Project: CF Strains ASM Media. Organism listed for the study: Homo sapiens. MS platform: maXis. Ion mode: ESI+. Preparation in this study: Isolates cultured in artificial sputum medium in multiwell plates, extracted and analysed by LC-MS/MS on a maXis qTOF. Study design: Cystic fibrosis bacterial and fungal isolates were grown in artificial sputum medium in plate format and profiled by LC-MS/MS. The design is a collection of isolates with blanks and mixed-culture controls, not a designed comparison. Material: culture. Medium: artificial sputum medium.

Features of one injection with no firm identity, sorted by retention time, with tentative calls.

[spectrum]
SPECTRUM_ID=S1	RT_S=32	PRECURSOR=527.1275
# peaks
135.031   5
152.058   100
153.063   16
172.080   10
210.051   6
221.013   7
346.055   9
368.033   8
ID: Tentative formulas, best first: C23H24N2NaO11+ 0.15. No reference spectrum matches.

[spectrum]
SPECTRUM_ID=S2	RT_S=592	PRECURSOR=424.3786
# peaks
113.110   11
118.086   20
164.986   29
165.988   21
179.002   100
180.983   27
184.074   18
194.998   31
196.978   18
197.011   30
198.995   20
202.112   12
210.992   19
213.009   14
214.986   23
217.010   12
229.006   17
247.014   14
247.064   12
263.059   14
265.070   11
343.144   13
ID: Small ions: 118.086 C5H12NO2+. Formula: undetermined. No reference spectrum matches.

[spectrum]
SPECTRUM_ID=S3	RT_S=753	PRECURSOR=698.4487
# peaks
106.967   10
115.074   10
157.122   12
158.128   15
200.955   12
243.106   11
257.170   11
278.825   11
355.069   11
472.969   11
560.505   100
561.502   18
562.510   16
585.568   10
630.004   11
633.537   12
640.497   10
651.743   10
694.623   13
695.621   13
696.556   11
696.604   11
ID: Small ions: 158.128 C7H16N3O+. Formula: undetermined. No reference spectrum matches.

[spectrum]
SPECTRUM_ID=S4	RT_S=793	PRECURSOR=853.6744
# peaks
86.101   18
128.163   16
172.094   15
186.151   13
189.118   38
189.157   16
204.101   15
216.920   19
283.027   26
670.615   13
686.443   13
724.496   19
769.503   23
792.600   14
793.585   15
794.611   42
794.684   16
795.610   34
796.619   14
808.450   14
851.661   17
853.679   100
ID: Best ion formula, uncertain: C47H95N2NaO7P+. Another ion of the same compound would help confirm this.
